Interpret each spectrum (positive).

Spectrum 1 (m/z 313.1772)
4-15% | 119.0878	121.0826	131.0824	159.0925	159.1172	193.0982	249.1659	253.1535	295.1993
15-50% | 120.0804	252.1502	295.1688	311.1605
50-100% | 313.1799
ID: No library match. No confident formula. By mass alone: 159.1172 C12H15+, 120.0804 C8H10N+. Commonly read as 120.0804 (phenylalanine immonium), though other structures fit. Retention 2.7 min.

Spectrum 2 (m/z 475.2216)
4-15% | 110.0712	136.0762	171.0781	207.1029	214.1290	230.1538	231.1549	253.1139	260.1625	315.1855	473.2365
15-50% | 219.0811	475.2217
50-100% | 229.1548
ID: Ion C20H35N4O7S+, likely [M+H]+ of C20H34N4O7S; structure open. A better scan would help confirm this. Estimated probability 0.93. Retention 2.7 min.
Possible structures for C20H34N4O7S [M+H]+ (probability): CCC(C)C(NC(=O)C1CCCN1C(=O)C(CCSC)NC(=O)C(N)CC(=O)O)C(=O)O (in silico) 8% | CSCCC(NC(=O)C(N)CC(=O)O)C(=O)N1CCCC1C(=O)NC(CC(C)C)C(=O)O (in silico) 3% | other 89%

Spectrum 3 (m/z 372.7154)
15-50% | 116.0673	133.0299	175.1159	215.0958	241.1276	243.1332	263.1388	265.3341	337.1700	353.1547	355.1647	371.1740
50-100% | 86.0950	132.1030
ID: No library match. No confident formula. Retention 2.7 min.

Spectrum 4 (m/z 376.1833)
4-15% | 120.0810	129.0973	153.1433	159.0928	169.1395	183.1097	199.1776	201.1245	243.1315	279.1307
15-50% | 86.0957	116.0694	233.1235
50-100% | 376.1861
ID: Ion formula probably C17H27N3NaO5+. Another ion of the same compound would help confirm this. Retention 2.8 min.

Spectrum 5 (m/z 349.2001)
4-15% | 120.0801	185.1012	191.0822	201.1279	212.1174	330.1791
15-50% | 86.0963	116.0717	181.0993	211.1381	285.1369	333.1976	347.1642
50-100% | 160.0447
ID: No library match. No confident formula. By mass alone: 120.0801 C8H10N+, 86.0963 C5H12N+. Commonly read as 86.0963 (leucine or isoleucine immonium), though other structures fit. Retention 2.8 min.

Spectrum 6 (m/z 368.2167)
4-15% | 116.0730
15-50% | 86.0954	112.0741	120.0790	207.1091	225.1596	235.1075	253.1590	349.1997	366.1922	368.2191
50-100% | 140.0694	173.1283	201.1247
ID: Ion formula probably C18H30N3O5+. A better scan would help confirm this. Retention 2.9 min.

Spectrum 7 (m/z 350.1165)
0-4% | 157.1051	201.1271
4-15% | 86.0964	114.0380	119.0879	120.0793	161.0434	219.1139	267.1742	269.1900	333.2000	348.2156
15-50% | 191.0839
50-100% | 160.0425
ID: [M+H]+ of C16H19N3O4S; a weak lead is Ampicillin, CC1(C)SC2C(NC(=O)C(N)c3ccccc3)C(=O)N2C1C(=O)O or something close to it. Class: Lactams. Estimated probability 0.61. Retention 2.9 min.
Possible structures for C16H19N3O4S [M+H]+ (probability): Ampicillin, CC1(C)SC2C(NC(=O)C(N)c3ccccc3)C(=O)N2C1C(=O)O 61% | other 39%

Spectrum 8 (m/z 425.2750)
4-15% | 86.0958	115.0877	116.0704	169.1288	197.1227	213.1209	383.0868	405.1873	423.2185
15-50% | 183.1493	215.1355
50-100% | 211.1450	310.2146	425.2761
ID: Ion formula probably C21H37N4O5+. Estimated probability 0.64. Retention 2.9 min.

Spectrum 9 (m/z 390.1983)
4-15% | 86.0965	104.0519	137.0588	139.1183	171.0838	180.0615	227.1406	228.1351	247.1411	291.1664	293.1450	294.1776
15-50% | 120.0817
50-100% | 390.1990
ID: Ion formula probably C18H29N3NaO5+. Another ion of the same compound would help confirm this. Retention 2.9 min.

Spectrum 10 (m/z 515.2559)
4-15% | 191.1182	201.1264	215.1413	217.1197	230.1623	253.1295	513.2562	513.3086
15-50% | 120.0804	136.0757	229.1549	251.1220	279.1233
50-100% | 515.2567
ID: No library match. No confident formula. By mass alone: 136.0757 C8H10NO+, 120.0804 C8H10N+. Commonly read as 136.0757 (tyrosine immonium), 120.0804 (phenylalanine immonium), though other structures fit. Retention 2.9 min.

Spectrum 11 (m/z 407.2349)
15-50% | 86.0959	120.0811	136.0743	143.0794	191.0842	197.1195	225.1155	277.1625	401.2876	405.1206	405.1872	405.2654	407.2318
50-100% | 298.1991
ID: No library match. No confident formula. By mass alone: 120.0811 C8H10N+, 86.0959 C5H12N+. Commonly read as 120.0811 (phenylalanine immonium), 86.0959 (leucine or isoleucine immonium), though other structures fit. Retention 2.9 min.

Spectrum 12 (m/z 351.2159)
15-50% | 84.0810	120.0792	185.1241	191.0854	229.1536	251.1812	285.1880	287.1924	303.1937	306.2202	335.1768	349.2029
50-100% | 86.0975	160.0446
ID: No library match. No confident formula. By mass alone: 84.0810 C5H10N+. Commonly read as 84.0810 (lysine or pipecolate immonium), though other structures fit. Retention 2.9 min.

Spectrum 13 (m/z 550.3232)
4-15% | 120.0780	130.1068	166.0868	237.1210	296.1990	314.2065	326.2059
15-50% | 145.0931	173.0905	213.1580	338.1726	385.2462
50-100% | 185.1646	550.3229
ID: Ion formula probably C27H44N5O7+. Estimated probability 0.73. Retention 3.0 min.
Possible structures for C27H43N5O7 [M+H]+ (probability): CCC(C)C(N)C(=O)NC(C(=O)NC(C)C(=O)NC(C(=O)NC(Cc1ccccc1)C(=O)O)C(C)O)C(C)C (in silico) 5% | CCC(C)C(NC(=O)C(N)C(C)C)C(=O)NC(C)C(=O)NC(C(=O)NC(Cc1ccccc1)C(=O)O)C(C)O (in silico) 5% | CC(C)CC(NC(=O)C(N)C(C)C)C(=O)NC(C)C(=O)NC(C(=O)NC(Cc1ccccc1)C(=O)O)C(C)O (in silico) 3% | other 87%

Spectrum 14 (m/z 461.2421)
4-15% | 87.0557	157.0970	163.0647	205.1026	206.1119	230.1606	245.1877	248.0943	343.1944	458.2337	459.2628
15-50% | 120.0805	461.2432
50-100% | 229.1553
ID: Ion C20H37N4O6S+, likely [M+H]+ of C20H36N4O6S; structure open. A better scan would help confirm this. Estimated probability 0.90. Retention 3.0 min.
Possible structures for C20H36N4O6S [M+H]+ (probability): CCC(C)C(NC(=O)C1CCCN1C(=O)C(CCSC)NC(=O)C(N)C(C)O)C(=O)O (in silico) 11% | CSCCC(NC(=O)C(N)C(C)O)C(=O)N1CCCC1C(=O)NC(CC(C)C)C(=O)O (in silico) 5% | other 84%

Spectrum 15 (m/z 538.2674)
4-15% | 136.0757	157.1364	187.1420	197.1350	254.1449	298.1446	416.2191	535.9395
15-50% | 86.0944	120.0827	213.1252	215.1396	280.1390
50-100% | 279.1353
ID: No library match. No confident formula. By mass alone: 136.0757 C8H10NO+. Retention 3.0 min.

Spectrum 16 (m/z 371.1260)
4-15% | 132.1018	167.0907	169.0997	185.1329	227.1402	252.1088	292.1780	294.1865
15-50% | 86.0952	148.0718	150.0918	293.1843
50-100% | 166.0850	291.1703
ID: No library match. No confident formula. Precursor loses SO3 to 291.1703. By mass alone: 150.0918 C9H12NO+, 132.1018 C6H14NO2+. Retention 3.0 min.

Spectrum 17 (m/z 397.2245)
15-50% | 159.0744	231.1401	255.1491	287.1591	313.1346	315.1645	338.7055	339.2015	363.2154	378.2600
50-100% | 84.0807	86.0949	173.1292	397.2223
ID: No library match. No confident formula. By mass alone: 84.0807 C5H10N+. Commonly read as 84.0807 (lysine or pipecolate immonium), though other structures fit. Retention 3.0 min.

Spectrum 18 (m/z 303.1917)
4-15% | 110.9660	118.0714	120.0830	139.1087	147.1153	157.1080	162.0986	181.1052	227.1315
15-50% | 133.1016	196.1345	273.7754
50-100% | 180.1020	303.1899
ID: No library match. No confident formula. By mass alone: 157.1080 C6H13N4O+, 133.1016 C10H13+. Retention 3.1 min.

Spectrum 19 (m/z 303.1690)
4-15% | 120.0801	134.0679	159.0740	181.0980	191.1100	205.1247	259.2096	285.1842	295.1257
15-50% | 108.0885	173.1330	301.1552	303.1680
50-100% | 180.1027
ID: Ion C17H23N2O3+, likely [M+H]+ of C17H22N2O3; structure open. A better scan would help confirm this. Estimated probability 0.77. Retention 3.1 min.

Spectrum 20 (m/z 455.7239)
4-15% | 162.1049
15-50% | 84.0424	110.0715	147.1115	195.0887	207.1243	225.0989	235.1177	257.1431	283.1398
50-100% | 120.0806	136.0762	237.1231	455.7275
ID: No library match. No confident formula. By mass alone: 136.0762 C8H10NO+, 120.0806 C8H10N+, 110.0715 C5H8N3+. Commonly read as 136.0762 (tyrosine immonium), 120.0806 (phenylalanine immonium), 110.0715 (histidine immonium), though other structures fit. Retention 3.1 min.

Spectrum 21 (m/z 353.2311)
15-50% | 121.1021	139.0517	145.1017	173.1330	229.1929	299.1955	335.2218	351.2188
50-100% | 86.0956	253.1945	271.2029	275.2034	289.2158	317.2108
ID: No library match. No confident formula. Precursor loses H2O to 335.2218, 2 H2O to 317.2108, CH2O2 + H2O to 289.2158. By mass alone: 173.1330 C13H17+, 145.1017 C11H13+. Retention 3.2 min.

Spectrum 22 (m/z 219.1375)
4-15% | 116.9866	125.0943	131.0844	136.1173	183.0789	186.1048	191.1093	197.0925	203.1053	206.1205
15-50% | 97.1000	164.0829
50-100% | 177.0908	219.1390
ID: Ion formula probably C14H19O2+. Retention 3.2 min.

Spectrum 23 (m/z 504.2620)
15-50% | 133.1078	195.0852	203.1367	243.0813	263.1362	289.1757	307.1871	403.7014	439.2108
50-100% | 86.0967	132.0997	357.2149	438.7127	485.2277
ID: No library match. No confident formula. By mass alone: 86.0967 C5H12N+. Commonly read as 86.0967 (leucine or isoleucine immonium), though other structures fit. Retention 3.2 min.

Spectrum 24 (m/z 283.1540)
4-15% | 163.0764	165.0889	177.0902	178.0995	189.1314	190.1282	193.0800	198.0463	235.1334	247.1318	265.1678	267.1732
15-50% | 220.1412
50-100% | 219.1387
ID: Ion formula probably C15H23O5+. A better scan would help confirm this. Estimated probability 0.81. Retention 3.2 min.

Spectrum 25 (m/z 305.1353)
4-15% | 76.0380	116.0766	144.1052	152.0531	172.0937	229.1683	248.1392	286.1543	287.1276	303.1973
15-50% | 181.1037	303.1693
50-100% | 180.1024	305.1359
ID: Ion formula probably C15H22NaO5+. Another ion of the same compound would help confirm this. Retention 3.2 min.

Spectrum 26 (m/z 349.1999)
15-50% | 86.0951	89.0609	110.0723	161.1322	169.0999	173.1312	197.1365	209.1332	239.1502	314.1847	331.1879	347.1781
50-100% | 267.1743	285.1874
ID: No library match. No confident formula. By mass alone: 161.1322 C12H17+. Retention 3.2 min.

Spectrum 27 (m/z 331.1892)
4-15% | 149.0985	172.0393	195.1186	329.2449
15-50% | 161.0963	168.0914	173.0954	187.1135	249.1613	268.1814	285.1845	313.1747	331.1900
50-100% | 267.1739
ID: Ion formula probably C20H27O4+. Retention 3.2 min.

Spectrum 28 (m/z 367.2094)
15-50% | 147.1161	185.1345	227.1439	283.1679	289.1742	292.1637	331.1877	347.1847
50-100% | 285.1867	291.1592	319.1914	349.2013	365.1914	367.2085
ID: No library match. No confident formula. Precursor loses 2 H2O to 331.1877. Retention 3.2 min.

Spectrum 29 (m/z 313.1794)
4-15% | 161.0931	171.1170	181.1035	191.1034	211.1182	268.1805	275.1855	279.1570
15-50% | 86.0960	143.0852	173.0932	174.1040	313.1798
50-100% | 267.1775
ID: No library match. No confident formula. By mass alone: 171.1170 C13H15+, 143.0852 C11H11+, 86.0960 C5H12N+. Commonly read as 86.0960 (leucine or isoleucine immonium), though other structures fit. Retention 3.2 min.

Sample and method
Species: Mus musculus
Mass spectrometer: maXis
Time: 4 months
Treatment: high-fat diet
Extract: ethanol-water (9:1)
Genotype: Cd8a knockout
Material: feces
Antibiotics: none
Method: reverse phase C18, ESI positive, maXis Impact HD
Health: FVB NASH driven HCC, CD8ko
Strain: FVB
Dataset: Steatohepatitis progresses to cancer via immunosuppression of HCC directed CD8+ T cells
